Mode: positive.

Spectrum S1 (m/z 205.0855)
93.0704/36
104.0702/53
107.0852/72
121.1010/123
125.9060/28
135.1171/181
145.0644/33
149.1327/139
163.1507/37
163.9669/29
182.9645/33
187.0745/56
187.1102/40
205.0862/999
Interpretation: The ion is C12H13O3+. A better scan would help confirm this. Observed at 13.8 min.

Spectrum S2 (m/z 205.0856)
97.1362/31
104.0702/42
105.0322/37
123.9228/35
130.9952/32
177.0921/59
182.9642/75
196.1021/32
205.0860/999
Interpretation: Ion formula probably C12H13O3+. A better scan would help confirm this. Observed at 14.0 min.

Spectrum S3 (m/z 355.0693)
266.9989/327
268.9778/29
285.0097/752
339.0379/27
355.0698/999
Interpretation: Reads as siloxane background ion. Estimated probability 0.95. Observed at 13.7 min.

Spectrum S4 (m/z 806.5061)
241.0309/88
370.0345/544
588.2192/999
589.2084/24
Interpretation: Ion formula probably C48H69N3NaO6+. A better scan would help confirm this. Some main peaks are unassigned, so the spectrum may be mixed. Observed at 14.0 min.

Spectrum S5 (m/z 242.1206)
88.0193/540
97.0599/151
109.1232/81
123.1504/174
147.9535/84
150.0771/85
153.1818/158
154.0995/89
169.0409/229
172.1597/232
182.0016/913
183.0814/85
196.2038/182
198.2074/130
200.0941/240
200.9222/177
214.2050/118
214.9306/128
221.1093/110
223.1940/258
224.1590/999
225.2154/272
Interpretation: Ion formula probably C12H20NO2S+. A better scan would help confirm this. Some main peaks are unassigned, so the spectrum may be mixed. Observed at 13.7 min.

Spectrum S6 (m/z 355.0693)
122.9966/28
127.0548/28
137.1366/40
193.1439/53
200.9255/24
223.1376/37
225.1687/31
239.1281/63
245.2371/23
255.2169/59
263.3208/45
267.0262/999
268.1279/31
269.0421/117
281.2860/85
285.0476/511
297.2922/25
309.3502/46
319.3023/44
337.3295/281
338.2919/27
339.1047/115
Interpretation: Reads as siloxane background ion. A better scan would help confirm this. Estimated probability 0.93. Observed at 13.7 min.

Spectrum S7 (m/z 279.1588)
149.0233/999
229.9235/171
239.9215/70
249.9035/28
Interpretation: C16H23O4+; most likely C16H22O4 as [M+H]+. No structure assigned. Class: Benzene and substituted derivatives. Estimated probability 0.92. Observed at 13.6 min.
Peak assignments: 149.0233 C8H5O3+
Possible structures for C16H22O4 [M+H]+ (probability): Dibutyl phthalate, CCCCOC(=O)c1ccccc1C(=O)OCCCC, p=0.30; Diisobutyl phthalate, CC(C)COC(=O)c1ccccc1C(=O)OCC(C)C, p=0.08; MEHP, CCCCC(CC)COC(=O)c1ccccc1C(=O)O, p=0.05; Octyl hydrogen phthalate, CCCCCCCCOC(=O)c1ccccc1C(=O)O, p=0.05; none of these, p=0.52

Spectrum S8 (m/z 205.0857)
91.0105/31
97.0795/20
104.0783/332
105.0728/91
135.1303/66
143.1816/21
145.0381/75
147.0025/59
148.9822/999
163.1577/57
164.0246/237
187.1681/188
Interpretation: Ion formula probably C12H13O3+. A better scan would help confirm this. Some main peaks are unassigned, so the spectrum may be mixed. Observed at 13.6 min.

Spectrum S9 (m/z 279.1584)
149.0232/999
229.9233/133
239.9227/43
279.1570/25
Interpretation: C16H23O4+; most likely C16H22O4 as [M+H]+. No structure assigned. Class: Benzene and substituted derivatives. Estimated probability 0.92. Observed at 14.1 min.
Peak assignments: 149.0232 C8H5O3+; 279.1570 precursor
Possible structures for C16H22O4 [M+H]+ (probability): Dibutyl phthalate, CCCCOC(=O)c1ccccc1C(=O)OCCCC, p=0.30; Diisobutyl phthalate, CC(C)COC(=O)c1ccccc1C(=O)OCC(C)C, p=0.08; MEHP, CCCCC(CC)COC(=O)c1ccccc1C(=O)O, p=0.05; Octyl hydrogen phthalate, CCCCCCCCOC(=O)c1ccccc1C(=O)O, p=0.05; none of these, p=0.52

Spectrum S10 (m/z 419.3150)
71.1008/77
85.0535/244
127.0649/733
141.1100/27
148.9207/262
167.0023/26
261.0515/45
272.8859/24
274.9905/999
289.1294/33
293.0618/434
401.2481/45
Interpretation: The ion is C26H43O4+. A better scan would help confirm this. Some main peaks are unassigned, so the spectrum may be mixed. Observed at 13.6 min.

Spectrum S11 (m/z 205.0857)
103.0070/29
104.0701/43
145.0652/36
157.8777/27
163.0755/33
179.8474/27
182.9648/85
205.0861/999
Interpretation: Ion formula probably C12H13O3+. A better scan would help confirm this. Observed at 13.6 min.

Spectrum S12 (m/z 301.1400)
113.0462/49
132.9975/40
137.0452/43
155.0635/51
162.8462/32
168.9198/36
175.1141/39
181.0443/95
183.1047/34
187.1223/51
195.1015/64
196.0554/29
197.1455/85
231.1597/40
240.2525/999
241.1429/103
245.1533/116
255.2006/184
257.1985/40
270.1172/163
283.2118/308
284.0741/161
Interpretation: Ion formula probably C16H22NaO4+. A better scan would help confirm this. Some main peaks are unassigned, so the spectrum may be mixed. Observed at 13.8 min.

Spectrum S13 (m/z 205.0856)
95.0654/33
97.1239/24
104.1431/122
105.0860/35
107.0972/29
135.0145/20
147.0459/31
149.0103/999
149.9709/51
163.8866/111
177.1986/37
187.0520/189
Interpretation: Ion formula probably C12H13O3+. A better scan would help confirm this. Some main peaks are unassigned, so the spectrum may be mixed. Observed at 14.0 min.

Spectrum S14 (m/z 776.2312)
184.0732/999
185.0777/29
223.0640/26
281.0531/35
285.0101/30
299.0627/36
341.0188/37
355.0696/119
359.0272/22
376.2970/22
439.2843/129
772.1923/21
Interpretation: Reads as siloxane background ion. Estimated probability 0.95. Observed at 13.7 min.

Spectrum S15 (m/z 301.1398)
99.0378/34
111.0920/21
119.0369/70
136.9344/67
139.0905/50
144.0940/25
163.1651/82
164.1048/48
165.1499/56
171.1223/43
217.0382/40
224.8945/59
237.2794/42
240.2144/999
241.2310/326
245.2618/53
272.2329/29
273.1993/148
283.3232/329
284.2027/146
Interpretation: Ion formula probably C16H22NaO4+. This ion alone may not settle the call. Some main peaks are unassigned, so the spectrum may be mixed. Observed at 14.1 min.

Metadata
Sample origin: Homo sapiens
Instrument: LTQ Velos ETD
Clinical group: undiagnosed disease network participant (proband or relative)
Material: blood plasma
Method: LC-MS/MS lipidomics positive mode
Data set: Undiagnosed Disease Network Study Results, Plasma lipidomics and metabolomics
